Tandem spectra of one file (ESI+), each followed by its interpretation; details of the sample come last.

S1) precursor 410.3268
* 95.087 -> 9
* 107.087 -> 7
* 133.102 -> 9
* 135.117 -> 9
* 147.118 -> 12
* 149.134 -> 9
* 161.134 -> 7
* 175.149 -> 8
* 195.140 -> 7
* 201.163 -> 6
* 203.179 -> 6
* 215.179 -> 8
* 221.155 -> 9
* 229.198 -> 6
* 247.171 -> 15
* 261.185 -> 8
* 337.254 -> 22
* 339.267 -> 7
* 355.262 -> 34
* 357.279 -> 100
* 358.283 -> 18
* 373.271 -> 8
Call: Ion formula C24H44NO4+; adduct and structure open. Retention time: 358 s.

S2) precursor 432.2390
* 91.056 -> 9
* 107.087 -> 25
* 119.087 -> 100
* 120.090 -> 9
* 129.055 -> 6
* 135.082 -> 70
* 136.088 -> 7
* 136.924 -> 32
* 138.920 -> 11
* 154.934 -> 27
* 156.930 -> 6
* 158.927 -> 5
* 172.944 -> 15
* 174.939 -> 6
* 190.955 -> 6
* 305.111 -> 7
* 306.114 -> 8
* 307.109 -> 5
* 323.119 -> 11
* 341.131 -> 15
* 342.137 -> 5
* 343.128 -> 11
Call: Best ion formula, uncertain: C24H34NO6+. Some main peaks are unassigned, so the spectrum may be mixed. Retention time: 345 s.

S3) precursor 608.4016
* 89.060 -> 47 "C4H9O2+"
* 121.064 -> 24
* 133.087 -> 100
* 147.082 -> 50 "C10H11O+"
* 165.094 -> 23
* 177.128 -> 88 "C12H17O+"
* 178.130 -> 14
* 191.112 -> 14
* 203.150 -> 18
* 221.155 -> 87 "C14H21O2+"
* 222.156 -> 21
* 265.184 -> 30 "C19H23N+•"
* 357.279 -> 15
* 392.251 -> 26
* 392.748 -> 14
* 401.253 -> 55
* 401.757 -> 18
* 410.258 -> 33
* 410.759 -> 18
* 435.246 -> 21
* 591.372 -> 26
* 592.385 -> 17
Call: Ion formula C30H58NO11+; adduct and structure open. Class: Benzene and substituted derivatives. A better scan would help confirm this. Confidence 0.97. Retention time: 337 s.

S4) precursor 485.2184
* 85.103 -> 1
* 155.011 -> 2
* 173.019 -> 2
* 233.192 -> 1
* 299.260 -> 11 "C18H35O3+"
* 300.261 -> 2
* 311.135 -> 2
* 405.210 -> 1
* 405.263 -> 100 "C22H38NaO5+ (loss of SO3)"
* 406.265 -> 24
* 407.266 -> 3
* 437.263 -> 2
Call: Best ion formula, uncertain: C22H38NaO8S+. Confidence 0.73. Retention time: 363 s.

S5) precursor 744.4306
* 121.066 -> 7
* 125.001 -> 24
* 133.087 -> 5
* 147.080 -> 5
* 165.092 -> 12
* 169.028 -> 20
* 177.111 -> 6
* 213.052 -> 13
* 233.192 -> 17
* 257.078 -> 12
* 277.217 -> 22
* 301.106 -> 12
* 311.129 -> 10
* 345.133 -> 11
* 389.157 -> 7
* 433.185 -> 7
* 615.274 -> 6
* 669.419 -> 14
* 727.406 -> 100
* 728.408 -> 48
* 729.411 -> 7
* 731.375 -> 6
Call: Losses from the precursor: NH3 to 727.406. Fragments with one fitting formula: 121.066 C8H9O+. No confident formula. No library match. Retention time: 365 s.

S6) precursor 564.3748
* 87.047 -> 11
* 89.061 -> 43 "C4H9O2+"
* 121.066 -> 38 "C8H9O+"
* 131.072 -> 10 "C6H11O3+"
* 133.088 -> 65
* 135.119 -> 9
* 147.084 -> 23
* 149.098 -> 10 "C10H13O+"
* 165.093 -> 57
* 177.128 -> 74 "C12H17O+"
* 178.130 -> 16
* 191.109 -> 9 "C12H15O2+"
* 203.140 -> 11
* 209.117 -> 15
* 221.153 -> 100
* 222.163 -> 34 "C14H22O2+•"
* 265.177 -> 21
* 437.264 -> 37
* 438.272 -> 11 "C20H40NO9+"
* 499.230 -> 11
* 547.341 -> 30
* 564.376 -> 18 "precursor"
Call: Ion formula C28H54NO10+; adduct and structure open. A better scan would help confirm this. Confidence 0.96. Retention time: 335 s.

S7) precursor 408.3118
* 135.118 -> 13 "C10H15+"
* 145.102 -> 54 "C11H13+"
* 147.117 -> 41 "C11H15+"
* 149.134 -> 15
* 161.134 -> 13 "C12H17+"
* 199.148 -> 20
* 201.165 -> 20 "C15H21+"
* 213.163 -> 19
* 215.181 -> 25 "C16H23+"
* 227.143 -> 12
* 309.258 -> 100
* 310.262 -> 24
* 319.245 -> 12 "C24H31+ (loss of H11NO4)"
* 325.255 -> 51 "C23H33O+ (loss of CH9NO3)"
* 326.257 -> 17
* 337.254 -> 23 "C24H33O+ (loss of H9NO3)"
* 353.247 -> 17
* 355.265 -> 75 "C24H35O2+ (loss of 2 H2O + NH3)"
* 356.262 -> 16 "C23H34NO2+ (loss of CH8O2)"
* 371.258 -> 37
* 373.273 -> 35
* 406.265 -> 13
Call: Ion formula C24H42NO4+; adduct and structure open. Class: Steroids and steroid derivatives. Confidence 1.00. Retention time: 340 s.

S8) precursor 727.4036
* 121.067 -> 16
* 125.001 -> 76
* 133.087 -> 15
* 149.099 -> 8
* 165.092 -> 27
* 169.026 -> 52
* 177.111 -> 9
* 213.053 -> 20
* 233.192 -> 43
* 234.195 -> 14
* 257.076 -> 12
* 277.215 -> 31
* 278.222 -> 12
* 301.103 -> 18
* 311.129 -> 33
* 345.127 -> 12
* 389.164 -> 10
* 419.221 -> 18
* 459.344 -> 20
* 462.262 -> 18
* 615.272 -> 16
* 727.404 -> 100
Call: No confident formula. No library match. Retention time: 365 s.

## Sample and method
Species: Homo sapiens
MS platform: maXis
Study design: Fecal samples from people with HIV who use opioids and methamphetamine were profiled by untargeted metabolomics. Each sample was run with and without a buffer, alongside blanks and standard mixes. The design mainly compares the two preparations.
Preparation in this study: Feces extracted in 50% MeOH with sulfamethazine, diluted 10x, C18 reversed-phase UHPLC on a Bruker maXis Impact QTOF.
Material: feces
Treatment: with buffer
Extract: 50% methanol
Method: C18 RP-UHPLC, Bruker maXis Impact
Clinical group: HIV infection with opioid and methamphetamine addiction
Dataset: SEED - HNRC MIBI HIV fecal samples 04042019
